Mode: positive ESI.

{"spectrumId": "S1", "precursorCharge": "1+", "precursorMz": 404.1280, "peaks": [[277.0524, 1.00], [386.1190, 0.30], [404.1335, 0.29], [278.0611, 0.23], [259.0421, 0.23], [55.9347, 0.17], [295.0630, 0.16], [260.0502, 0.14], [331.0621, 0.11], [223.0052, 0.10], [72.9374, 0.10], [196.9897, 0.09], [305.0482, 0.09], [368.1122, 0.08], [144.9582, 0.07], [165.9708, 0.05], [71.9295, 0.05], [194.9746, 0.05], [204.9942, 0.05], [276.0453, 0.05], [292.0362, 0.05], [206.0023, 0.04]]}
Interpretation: Likely iron adduct ion: FeC17H31NO4Cl+. Estimated probability 0.86. Retention time: 570 s. Energy setting: 32.

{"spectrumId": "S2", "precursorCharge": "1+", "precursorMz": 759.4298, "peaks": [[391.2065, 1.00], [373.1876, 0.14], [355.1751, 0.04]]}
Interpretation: Tentative composition C40H64NaO12+. Another ion of the same compound would help confirm this. Estimated probability 0.76. Retention time: 572 s. Energy setting: 32.
Assigned peaks: m/z 391.2065 C29H27O+ | m/z 355.1751 C18H27O7+

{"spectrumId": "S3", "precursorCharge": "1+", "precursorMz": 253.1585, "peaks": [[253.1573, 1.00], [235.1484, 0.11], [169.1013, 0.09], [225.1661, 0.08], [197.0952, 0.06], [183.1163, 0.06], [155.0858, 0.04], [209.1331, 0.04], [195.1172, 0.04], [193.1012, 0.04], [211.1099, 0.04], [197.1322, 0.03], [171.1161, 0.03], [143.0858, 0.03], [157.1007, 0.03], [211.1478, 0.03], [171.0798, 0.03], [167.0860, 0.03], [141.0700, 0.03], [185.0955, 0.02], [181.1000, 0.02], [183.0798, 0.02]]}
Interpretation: Precursor loses H2O to 235.1484, C2H2O to 211.1478, C4H8 to 197.0952, C5H8 to 185.0955. Fragments with one fitting formula: 169.1013 C13H13+, 167.0860 C13H11+, 157.1007 C12H13+, 155.0858 C12H11+, 143.0858 C11H11+, 141.0700 C11H9+. Retention time: 572 s. Energy setting: 32.

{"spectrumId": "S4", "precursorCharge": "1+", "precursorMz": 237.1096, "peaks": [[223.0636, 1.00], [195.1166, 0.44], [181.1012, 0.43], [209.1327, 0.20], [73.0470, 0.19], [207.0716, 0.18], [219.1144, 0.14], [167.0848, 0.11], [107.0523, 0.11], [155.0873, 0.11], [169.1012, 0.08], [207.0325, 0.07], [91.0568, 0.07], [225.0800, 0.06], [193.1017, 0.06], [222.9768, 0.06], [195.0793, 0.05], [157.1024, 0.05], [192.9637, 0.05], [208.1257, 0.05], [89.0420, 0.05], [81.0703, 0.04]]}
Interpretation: Likely siloxane background ion. A better scan would help confirm this. Estimated probability 0.93. The spectrum may be mixed. Retention time: 570 s. Energy setting: 32.

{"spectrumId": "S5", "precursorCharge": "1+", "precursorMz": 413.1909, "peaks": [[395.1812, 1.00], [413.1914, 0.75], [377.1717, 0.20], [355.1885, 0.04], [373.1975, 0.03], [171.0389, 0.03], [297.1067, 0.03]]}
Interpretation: Precursor loses H2O to 395.1812. Retention time: 571 s. Energy setting: 32.

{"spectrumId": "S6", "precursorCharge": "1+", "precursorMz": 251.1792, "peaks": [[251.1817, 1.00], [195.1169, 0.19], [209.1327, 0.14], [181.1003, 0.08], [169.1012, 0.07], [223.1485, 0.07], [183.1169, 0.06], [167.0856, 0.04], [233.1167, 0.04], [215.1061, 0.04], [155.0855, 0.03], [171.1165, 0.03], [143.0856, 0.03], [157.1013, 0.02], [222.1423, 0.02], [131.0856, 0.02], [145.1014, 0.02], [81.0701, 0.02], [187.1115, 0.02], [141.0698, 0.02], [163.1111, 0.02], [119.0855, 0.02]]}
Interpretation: Precursor loses C2H4 to 223.1485, C3H6 to 209.1327, C4H8 to 195.1169, C5H8 to 183.1169. Fragments with one fitting formula: 171.1165 C13H15+, 169.1012 C13H13+, 157.1013 C12H13+, 155.0855 C12H11+, 145.1014 C11H13+, 143.0856 C11H11+, 141.0698 C11H9+, 131.0856 C10H11+, 119.0855 C9H11+, 81.0701 C6H9+. Retention time: 572 s. Energy setting: 32.

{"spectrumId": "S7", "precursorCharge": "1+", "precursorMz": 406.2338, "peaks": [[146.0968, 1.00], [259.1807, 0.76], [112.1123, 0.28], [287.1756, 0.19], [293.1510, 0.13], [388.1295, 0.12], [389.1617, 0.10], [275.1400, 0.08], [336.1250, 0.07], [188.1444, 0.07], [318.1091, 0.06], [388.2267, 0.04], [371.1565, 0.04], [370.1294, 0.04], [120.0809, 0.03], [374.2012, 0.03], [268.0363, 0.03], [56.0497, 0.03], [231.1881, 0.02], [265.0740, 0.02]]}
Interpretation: Tentative composition C21H32N3O5+. Estimated probability 0.71. Retention time: 569 s. Energy setting: 32.
Assigned peaks: m/z 287.1756 C17H23N2O2+ | m/z 275.1400 C15H19N2O3+ | m/z 259.1807 C16H23N2O+ | m/z 188.1444 C13H18N+ | m/z 146.0968 C10H12N+ | m/z 112.1123 C7H14N+

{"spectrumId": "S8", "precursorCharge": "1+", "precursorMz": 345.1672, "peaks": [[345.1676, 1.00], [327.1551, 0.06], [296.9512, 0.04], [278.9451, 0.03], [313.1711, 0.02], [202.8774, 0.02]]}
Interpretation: The ion is C18H26NaO5+. A better scan would help confirm this. Retention time: 566 s. Energy setting: 32.

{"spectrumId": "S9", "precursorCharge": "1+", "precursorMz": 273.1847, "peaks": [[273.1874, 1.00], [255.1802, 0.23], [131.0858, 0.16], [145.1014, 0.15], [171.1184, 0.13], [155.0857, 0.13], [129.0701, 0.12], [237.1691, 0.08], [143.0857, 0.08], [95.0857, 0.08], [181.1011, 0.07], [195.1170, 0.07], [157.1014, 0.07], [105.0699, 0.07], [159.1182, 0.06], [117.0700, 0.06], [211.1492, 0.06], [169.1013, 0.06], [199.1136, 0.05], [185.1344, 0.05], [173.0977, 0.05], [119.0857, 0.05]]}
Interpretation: Fragments with one fitting formula: 169.1013 C13H13+, 157.1014 C12H13+, 155.0857 C12H11+, 145.1014 C11H13+, 143.0857 C11H11+, 131.0858 C10H11+, 129.0701 C10H9+, 119.0857 C9H11+, 117.0700 C9H9+, 105.0699 C8H9+, 95.0857 C7H11+. Retention time: 570 s. Energy setting: 32.

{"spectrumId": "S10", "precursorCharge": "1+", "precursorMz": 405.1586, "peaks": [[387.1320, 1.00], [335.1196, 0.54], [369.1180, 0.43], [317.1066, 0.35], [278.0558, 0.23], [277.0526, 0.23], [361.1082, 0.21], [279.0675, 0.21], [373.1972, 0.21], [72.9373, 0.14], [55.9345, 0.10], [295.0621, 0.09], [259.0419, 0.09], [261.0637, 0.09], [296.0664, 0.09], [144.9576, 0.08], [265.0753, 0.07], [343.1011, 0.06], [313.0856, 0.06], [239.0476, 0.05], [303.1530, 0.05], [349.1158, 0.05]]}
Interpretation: Likely iron adduct ion: FeC14H36NO6Cl+. Estimated probability 0.81. The spectrum may be mixed. Retention time: 567 s. Energy setting: 32.

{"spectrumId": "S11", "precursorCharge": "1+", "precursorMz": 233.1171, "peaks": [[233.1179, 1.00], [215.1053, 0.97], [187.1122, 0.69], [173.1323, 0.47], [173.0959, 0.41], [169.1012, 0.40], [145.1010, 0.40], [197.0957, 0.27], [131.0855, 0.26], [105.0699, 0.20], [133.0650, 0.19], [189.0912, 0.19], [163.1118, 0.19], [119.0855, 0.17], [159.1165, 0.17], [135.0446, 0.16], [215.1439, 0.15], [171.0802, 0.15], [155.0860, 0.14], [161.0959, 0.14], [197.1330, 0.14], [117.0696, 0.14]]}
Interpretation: The ion is C14H17O3+. Estimated probability 1.00. Retention time: 572 s. Energy setting: 32.
Assigned peaks: m/z 233.1179 C14H17O3+ precursor | m/z 197.0957 C14H13O+ (2 H2O lost) | m/z 189.0912 C12H13O2+ (C2H4O lost) | m/z 187.1122 C13H15O+ (CH2O2 lost) | m/z 173.0959 C12H13O+ (C2H4O2 lost) | m/z 171.0802 C12H11O+ (C2H6O2 lost) | m/z 169.1012 C13H13+ (CH2O2 + H2O lost) | m/z 163.1118 C11H15O+ (C3H2O2 lost) | m/z 161.0959 C11H13O+ (C3H4O2 lost) | m/z 159.1165 C12H15+ (C2H2O3 lost) | m/z 155.0860 C12H11+ (C2H6O3 lost) | m/z 145.1010 C11H13+ (C3H4O3 lost) | m/z 135.0446 C8H7O2+ (C6H10O lost) | m/z 133.0650 C9H9O+ | m/z 131.0855 C10H11+ | m/z 119.0855 C9H11+ | m/z 117.0696 C9H9+ | m/z 105.0699 C8H9+

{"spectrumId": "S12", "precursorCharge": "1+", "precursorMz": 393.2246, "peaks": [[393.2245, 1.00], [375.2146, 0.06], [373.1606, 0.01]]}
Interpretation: The ion is C20H34NaO6+. A better scan would help confirm this. Estimated probability 0.91. Retention time: 569 s. Energy setting: 32.
Assigned peaks: m/z 393.2245 C20H34NaO6+ precursor | m/z 375.2146 C20H32NaO5+ (H2O lost)
Candidates for C20H34O6 [M+Na]+, with the chance of each: 6-keto-PGF1a, CCCCCC(O)C=CC1C(O)CC(O)C1CC(=O)CCCCC(=O)O (0.29) | grayanotoxin III, CC1(O)CC23CC(O)C4(O)C(CC(O)C4(C)C)C(C)(O)C2CCC1C3O (0.04) | Kalmanol, CC1(O)CC2(O)CC(O)C3(O)C(CC(O)C3(C)C)C(C)(O)C3CCC1C32 (0.03) | something else (0.64)

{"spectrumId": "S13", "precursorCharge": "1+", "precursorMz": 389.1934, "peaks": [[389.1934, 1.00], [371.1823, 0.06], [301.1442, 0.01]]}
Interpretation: Likely formula C20H30O6 ([M+Na]+, ion C20H30NaO6+). Estimated probability 0.85. Retention time: 569 s. Energy setting: 32.
Assigned peaks: m/z 389.1934 C20H30NaO6+ precursor | m/z 371.1823 C20H28NaO5+ (H2O lost) | m/z 301.1442 C18H21O4+ (C2H9NaO2 lost)

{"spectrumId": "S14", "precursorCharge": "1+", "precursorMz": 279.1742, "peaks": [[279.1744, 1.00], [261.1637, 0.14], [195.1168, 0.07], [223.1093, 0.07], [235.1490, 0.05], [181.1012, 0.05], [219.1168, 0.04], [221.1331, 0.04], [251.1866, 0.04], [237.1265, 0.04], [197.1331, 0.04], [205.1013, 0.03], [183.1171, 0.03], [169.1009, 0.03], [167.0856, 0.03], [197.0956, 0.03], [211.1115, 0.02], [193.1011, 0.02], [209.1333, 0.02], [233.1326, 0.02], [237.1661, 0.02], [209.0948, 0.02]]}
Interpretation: Tentatively the lipid FA 20:8 (C20H24O2, [M+H-H2O]+). Estimated probability 0.54. Retention time: 570 s. Energy setting: 32.
Assigned peaks: m/z 279.1744 C20H23O+ precursor | m/z 261.1637 C20H21+ (H2O lost) | m/z 235.1490 C18H19+ (C2H4O lost) | m/z 233.1326 C18H17+ (C2H6O lost) | m/z 221.1331 C17H17+ (C3H6O lost) | m/z 219.1168 C17H15+ (C3H8O lost) | m/z 211.1115 C15H15O+ (C5H8 lost) | m/z 209.1333 C16H17+ (C4H6O lost) | m/z 205.1013 C16H13+ (C4H10O lost) | m/z 197.1331 C15H17+ (C5H6O lost) | m/z 197.0956 C14H13O+ (C6H10 lost) | m/z 195.1168 C15H15+ (C5H8O lost) | m/z 193.1011 C15H13+ (C5H10O lost) | m/z 183.1171 C14H15+ (C6H8O lost) | m/z 181.1012 C14H13+ (C6H10O lost) | m/z 169.1009 C13H13+ | m/z 167.0856 C13H11+

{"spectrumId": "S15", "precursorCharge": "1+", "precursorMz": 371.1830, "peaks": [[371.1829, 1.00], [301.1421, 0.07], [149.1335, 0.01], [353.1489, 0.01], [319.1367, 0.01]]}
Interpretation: Tentative composition C20H28NaO5+. Estimated probability 0.90. Retention time: 569 s. Energy setting: 32.
Assigned peaks: m/z 371.1829 C20H28NaO5+ precursor | m/z 301.1421 C16H22NaO4+ (C4H6O lost) | m/z 149.1335 C11H17+

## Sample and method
MS platform: Thermo Q Exactive HF-X Orbitrap
Run type: pooled QC
This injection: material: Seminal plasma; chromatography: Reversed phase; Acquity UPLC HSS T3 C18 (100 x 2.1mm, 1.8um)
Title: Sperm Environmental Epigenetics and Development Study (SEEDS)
